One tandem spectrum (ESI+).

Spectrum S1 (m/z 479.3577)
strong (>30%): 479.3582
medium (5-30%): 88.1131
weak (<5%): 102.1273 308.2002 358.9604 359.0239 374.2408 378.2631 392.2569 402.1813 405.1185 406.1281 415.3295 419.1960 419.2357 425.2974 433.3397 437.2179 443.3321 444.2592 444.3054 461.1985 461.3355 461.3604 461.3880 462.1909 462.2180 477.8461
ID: Low-mass fragments fit 102.1273 C6H16N+, 88.1131 C5H14N+. RT = 45 s

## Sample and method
Source: Homo sapiens
Material: plasma
Study: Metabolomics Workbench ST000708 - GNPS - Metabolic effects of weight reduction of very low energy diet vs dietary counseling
